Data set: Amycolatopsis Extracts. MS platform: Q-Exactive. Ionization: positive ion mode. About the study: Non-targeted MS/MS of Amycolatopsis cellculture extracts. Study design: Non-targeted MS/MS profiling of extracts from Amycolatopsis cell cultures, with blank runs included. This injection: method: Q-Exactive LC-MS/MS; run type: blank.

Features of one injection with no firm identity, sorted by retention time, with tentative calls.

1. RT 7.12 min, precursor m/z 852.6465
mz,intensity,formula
79.054,13,C6H7+
81.070,100,C6H9+
83.086,11,C6H11+
93.070,38,C7H9+
95.086,88,C7H11+
105.070,38,C8H9+
107.086,62,C8H11+
109.101,65,C8H13+
119.086,39,C9H11+
121.101,45,C9H13+
123.117,36,C9H15+
133.101,22,C10H13+
135.117,37,C10H15+
145.101,13,C11H13+
147.117,31,C11H15+
149.133,31,C11H17+
161.133,26,C12H17+
163.148,13,C12H19+
187.075,37,C12H11O2+
225.091,47,
251.107,13,C17H15O2+
283.263,77,C18H35O2+
Which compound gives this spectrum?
Tentative composition C49H91NO8P+.

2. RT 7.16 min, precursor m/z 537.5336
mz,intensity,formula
81.070,2,
95.085,3,
119.086,2,
281.295,28,C18H37N2+
282.279,100,C18H36NO+
299.305,24,C18H39N2O+
537.529,11,
Annotation?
[M+H]+ of C34H68N2O2; probably N-[2-(hexadecanoylamino)ethyl]hexadecanamide, CCCCCCCCCCCCCCCC(=O)NCCNC(=O)CCCCCCCCCCCCCCC or a near isomer. Class: Fatty Acyls.
Candidates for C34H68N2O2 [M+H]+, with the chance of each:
- N-[2-(hexadecanoylamino)ethyl]hexadecanamide, CCCCCCCCCCCCCCCC(=O)NCCNC(=O)CCCCCCCCCCCCCCC: 0.74
- none of these: 0.26

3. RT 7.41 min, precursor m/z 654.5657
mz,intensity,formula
85.101,4,C6H13+
95.086,4,C7H11+
99.081,10,C6H11O+
107.086,9,C8H11+
121.101,3,
139.112,3,
153.055,3,
167.107,85,C10H15O2+
181.050,17,C9H9O4+
185.118,3,
191.107,3,
209.117,36,C12H17O3+
237.113,37,C13H17O4+
247.169,4,
265.180,100,C16H25O3+
265.208,4,
275.165,7,C17H23O3+
293.174,100,C17H25O4+
447.348,4,
507.404,3,
517.461,7,
563.467,23,
Identity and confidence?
Tentative composition C39H76NO6+.

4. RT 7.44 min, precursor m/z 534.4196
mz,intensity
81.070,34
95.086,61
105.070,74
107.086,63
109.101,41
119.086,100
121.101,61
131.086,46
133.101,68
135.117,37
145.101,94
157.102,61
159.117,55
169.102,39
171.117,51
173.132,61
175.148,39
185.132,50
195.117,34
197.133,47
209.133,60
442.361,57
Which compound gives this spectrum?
Fragments with one fitting formula: 171.117 C13H15+, 169.102 C13H13+, 159.117 C12H15+, 157.102 C12H13+, 145.101 C11H13+, 133.101 C10H13+, 131.086 C10H11+, 119.086 C9H11+, 107.086 C8H11+, 95.086 C7H11+, 81.070 C6H9+. Ranked ion formulas (unconfirmed): C32H56NO5+ (95% of fragment height).

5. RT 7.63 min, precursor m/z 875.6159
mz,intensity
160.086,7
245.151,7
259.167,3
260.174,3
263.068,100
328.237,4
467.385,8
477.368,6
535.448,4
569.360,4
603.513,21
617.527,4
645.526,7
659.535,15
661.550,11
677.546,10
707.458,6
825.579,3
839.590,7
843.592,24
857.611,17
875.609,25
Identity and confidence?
Mass differences fit H2O to 857.611, CH4O to 843.592.
